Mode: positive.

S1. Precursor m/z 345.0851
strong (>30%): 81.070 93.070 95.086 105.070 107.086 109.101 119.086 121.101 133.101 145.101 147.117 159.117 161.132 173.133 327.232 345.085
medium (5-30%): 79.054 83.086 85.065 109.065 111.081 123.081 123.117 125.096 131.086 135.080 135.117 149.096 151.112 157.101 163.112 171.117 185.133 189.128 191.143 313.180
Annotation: Fragments with one fitting formula: 163.112 C11H15O+, 151.112 C10H15O+, 149.096 C10H13O+, 135.117 C10H15+, 135.080 C9H11O+, 133.101 C10H13+, 131.086 C10H11+, 125.096 C8H13O+, 123.117 C9H15+, 123.081 C8H11O+, 119.086 C9H11+, 111.081 C7H11O+, 109.101 C8H13+, 109.065 C7H9O+, 107.086 C8H11+, 105.070 C8H9+, 95.086 C7H11+, 93.070 C7H9+, 85.065 C5H9O+, 83.086 C6H11+, 81.070 C6H9+, 79.054 C6H7+. Tentative formulas, best first: C14H18ClN2O6+, score 0.18; C13H18N2O7P+, score 0.18. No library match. Retention time: 10.8 min.

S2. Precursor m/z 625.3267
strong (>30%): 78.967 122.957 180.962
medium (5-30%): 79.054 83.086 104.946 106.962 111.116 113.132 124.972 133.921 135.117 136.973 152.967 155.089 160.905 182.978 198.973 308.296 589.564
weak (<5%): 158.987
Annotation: Fragments with one fitting formula: 135.117 C10H15+, 113.132 C8H17+, 83.086 C6H11+, 79.054 C6H7+. No formula scored well. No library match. Retention time: 12.3 min.

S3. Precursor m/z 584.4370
strong (>30%): 103.039 [C4H7O3+]
medium (5-30%): 85.101 [C6H13+] 87.044 [C4H7O2+] 89.060 [C4H9O2+] 103.075 [C5H11O2+] 117.091 [C6H13O2+] 131.070 [C6H11O3+] 133.086 [C6H13O3+] 147.065 [C6H11O4+] 147.102 [C7H15O3+] 177.112 [C8H17O4+] 235.117 [C10H19O6+] 385.207 [C16H33O10+] 584.433 [C29H62NO10+ (precursor)]
weak (<5%): 81.070 83.086 93.070 95.086 97.101 99.117 107.085 109.101 111.117 [C8H15+] 113.132 121.086 121.101 145.101 159.117 163.097 [C7H15O4+] 175.096 191.091 207.122 271.264 315.290 [C19H39O3+] 339.201 567.413
Annotation: Tentatively CCCCCCCCCCCCCOCCOCCOCCOCCOCCOCCOCCOCC(=O)O or a related isomer (C29H58O10, [M+NH4]+). Class: Carboxylic acids and derivatives. (p = 0.50). Retention time: 10.8 min.
Structure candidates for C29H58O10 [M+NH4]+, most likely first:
- 0.41 CCCCCCCCCCCCCOCCOCCOCCOCCOCCOCCOCCOCC(=O)O
- 0.59 not listed

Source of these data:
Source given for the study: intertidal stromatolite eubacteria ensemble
Instrument: Q Exactive
Method: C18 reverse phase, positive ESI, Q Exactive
Site: S5
Material: pool water (dissolved organic matter)
Setting: stromatolite barrage pool
Extract: methanol (100%)
Dataset: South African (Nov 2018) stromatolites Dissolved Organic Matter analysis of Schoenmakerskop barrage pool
